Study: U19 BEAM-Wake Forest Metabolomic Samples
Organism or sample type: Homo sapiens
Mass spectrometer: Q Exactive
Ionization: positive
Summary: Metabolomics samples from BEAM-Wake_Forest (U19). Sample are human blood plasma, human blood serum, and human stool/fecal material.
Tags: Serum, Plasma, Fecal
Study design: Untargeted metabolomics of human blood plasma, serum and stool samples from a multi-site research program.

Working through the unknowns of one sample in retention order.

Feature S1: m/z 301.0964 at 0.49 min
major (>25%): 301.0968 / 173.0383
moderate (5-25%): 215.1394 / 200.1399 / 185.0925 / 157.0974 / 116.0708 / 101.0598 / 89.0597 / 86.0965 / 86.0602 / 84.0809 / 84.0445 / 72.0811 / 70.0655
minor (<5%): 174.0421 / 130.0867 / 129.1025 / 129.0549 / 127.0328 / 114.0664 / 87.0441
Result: Ranked ion formulas (unconfirmed): C11H17N4O4S+, score 0.57. If right, neutral C11H16N4O4S, [M+H]+. Under C11H17N4O4S+: main product ions: 185.0925 C8H13N2O3+, 173.0383 C6H9N2O2S+, 157.0974 C7H13N2O2+, 130.0867 C6H12NO2+, 129.1025 C6H13N2O+, 129.0549 C6H9O3+, 127.0328 C5H7N2S+, 116.0708 C5H10NO2+, 114.0664 C4H8N3O+, 101.0598 C5H9O2+, 89.0597 C4H9O2+, 87.0441 C4H7O2+, 86.0965 C5H12N+, 86.0602 C4H8NO+, 84.0809 C5H10N+, 84.0445 C4H6NO+, 72.0811 C4H10N+, 70.0655 C4H8N+. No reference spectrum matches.

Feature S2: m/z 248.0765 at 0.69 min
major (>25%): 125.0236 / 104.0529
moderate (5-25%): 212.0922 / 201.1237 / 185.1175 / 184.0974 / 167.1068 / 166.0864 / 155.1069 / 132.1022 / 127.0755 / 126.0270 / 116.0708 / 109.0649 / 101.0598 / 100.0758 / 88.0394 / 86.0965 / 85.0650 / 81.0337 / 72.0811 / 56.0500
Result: Ranked ion formulas (unconfirmed): C9H14NO7+, score 0.64. If right, neutral C9H13NO7, [M+H]+. Under C9H14NO7+: main product ions: 132.1022 C6H14NO2+, 127.0755 C7H11O2+, 125.0236 C6H5O3+, 116.0708 C5H10NO2+, 109.0649 C7H9O+, 101.0598 C5H9O2+, 100.0758 C5H10NO+, 88.0394 C3H6NO2+, 86.0965 C5H12N+, 85.0650 C5H9O+, 81.0337 C5H5O+, 72.0811 C4H10N+, 56.0500 C3H6N+. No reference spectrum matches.

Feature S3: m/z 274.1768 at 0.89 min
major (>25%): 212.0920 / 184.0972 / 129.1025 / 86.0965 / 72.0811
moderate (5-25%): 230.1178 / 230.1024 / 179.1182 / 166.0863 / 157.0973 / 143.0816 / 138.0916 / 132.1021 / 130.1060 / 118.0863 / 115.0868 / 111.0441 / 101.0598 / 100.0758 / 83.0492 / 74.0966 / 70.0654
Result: Ion C12H24N3O4+, likely [M+H]+ of C12H23N3O4; structure open. This scan alone may not settle the call. Estimated probability 0.77.
Peak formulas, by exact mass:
70.0654 C4H8N+
72.0811 C4H10N+
74.0966 C4H12N+
83.0492 C5H7O+
86.0965 C5H12N+
100.0758 C5H10NO+
101.0598 C5H9O2+
111.0441 C6H7O2+
115.0868 C5H11N2O+
118.0863 C5H12NO2+
129.1025 C6H13N2O+
132.1021 C6H14NO2+
138.0916 C8H12NO+
143.0816 C6H11N2O2+
157.0973 C7H13N2O2+
166.0863 C9H12NO2+
179.1182 C10H15N2O+ (loss of C2H9NO3)
184.0972 C9H14NO3+ (loss of C3H10N2O)

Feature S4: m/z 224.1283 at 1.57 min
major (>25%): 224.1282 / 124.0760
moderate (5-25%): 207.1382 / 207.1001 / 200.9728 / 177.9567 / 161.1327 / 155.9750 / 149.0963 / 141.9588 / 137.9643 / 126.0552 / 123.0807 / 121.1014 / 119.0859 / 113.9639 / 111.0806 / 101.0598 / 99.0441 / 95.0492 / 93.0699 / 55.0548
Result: Tentative composition C12H18NO3+. Estimated probability 0.82.
Peak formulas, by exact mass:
55.0548 C4H7+
93.0699 C7H9+
95.0492 C6H7O+
99.0441 C5H7O2+
101.0598 C5H9O2+
111.0806 C7H11O+
119.0859 C9H11+
121.1014 C9H13+
123.0807 C8H11O+
124.0760 C7H10NO+
126.0552 C6H8NO2+ (loss of C6H10O)
149.0963 C10H13O+ (loss of C2H5NO2)
224.1282 C12H18NO3+ (precursor)

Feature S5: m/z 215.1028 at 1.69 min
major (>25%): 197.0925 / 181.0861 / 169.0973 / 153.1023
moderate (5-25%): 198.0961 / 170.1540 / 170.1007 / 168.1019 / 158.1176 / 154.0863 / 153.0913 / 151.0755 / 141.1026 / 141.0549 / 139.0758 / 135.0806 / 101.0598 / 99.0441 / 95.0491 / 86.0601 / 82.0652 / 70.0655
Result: Ion C9H15N2O4+, likely [M+H]+ of C9H14N2O4; structure open. Estimated probability 0.87.
Peak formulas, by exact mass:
70.0655 C4H8N+
82.0652 C5H8N+
86.0601 C4H8NO+
95.0491 C6H7O+
99.0441 C5H7O2+
101.0598 C5H9O2+
139.0758 C8H11O2+ (loss of CH4N2O2)
141.0549 C7H9O3+ (loss of C2H6N2O)
141.1026 C7H13N2O+ (loss of C2H2O3)
153.1023 C8H13N2O+ (loss of CH2O3)
154.0863 C8H12NO2+ (loss of CH3NO2)
169.0973 C8H13N2O2+ (loss of CH2O2)
197.0925 C9H13N2O3+ (loss of H2O)

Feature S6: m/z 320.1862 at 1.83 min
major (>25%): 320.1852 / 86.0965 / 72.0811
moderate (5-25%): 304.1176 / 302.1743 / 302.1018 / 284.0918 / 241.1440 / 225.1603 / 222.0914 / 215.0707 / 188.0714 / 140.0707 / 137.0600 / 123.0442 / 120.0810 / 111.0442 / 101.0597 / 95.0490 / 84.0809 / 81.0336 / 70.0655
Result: Tentative composition C18H26NO4+. Estimated probability 0.68.
Peak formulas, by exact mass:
70.0655 C4H8N+
72.0811 C4H10N+
81.0336 C5H5O+
84.0809 C5H10N+
86.0965 C5H12N+
95.0490 C6H7O+
101.0597 C5H9O2+
111.0442 C6H7O2+
120.0810 C8H10N+
123.0442 C7H7O2+
137.0600 C8H9O2+
140.0707 C7H10NO2+
188.0714 C11H10NO2+
222.0914 C15H12NO+ (loss of C3H14O3)
241.1440 C13H21O4+ (loss of C5H5N)
320.1852 C18H26NO4+ (precursor)

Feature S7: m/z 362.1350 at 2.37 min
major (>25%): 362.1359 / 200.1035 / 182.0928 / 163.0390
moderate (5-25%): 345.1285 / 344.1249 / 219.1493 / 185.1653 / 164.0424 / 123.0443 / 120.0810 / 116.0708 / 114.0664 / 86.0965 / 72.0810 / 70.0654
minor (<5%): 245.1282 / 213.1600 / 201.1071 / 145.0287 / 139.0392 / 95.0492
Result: Neutral losses: H2O to 344.1249. Ranked ion formulas (unconfirmed): C17H20N3O6+, score 0.83. If right, neutral C17H19N3O6, [M+H]+. Under C17H20N3O6+: fragment formulas: 344.1249 C17H18N3O5+, 200.1035 C8H14N3O3+, 182.0928 C8H12N3O2+, 163.0390 C9H7O3+, 123.0443 C7H7O2+, 120.0810 C8H10N+, 116.0708 C5H10NO2+, 114.0664 C4H8N3O+, 86.0965 C5H12N+, 72.0810 C4H10N+, 70.0654 C4H8N+. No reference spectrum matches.

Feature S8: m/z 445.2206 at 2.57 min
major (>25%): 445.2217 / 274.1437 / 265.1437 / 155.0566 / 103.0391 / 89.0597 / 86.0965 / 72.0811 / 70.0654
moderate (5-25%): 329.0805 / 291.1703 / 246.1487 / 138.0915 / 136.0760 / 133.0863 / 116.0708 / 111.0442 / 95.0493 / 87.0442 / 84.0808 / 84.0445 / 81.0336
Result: Low-mass fragments fit 138.0915 C8H12NO+, 136.0760 C8H10NO+, 133.0863 C6H13O3+, 116.0708 C5H10NO2+, 111.0442 C6H7O2+, 103.0391 C4H7O3+, 95.0493 C6H7O+, 89.0597 C4H9O2+, 87.0442 C4H7O2+, 86.0965 C5H12N+, 84.0808 C5H10N+, 84.0445 C4H6NO+, 81.0336 C5H5O+, 72.0811 C4H10N+, 70.0654 C4H8N+. Commonly read as 133.0863 (polyethylene glycol unit), 89.0597 (polyethylene glycol unit), 86.0965 (leucine or isoleucine immonium), though other structures fit. No confident formula. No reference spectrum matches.
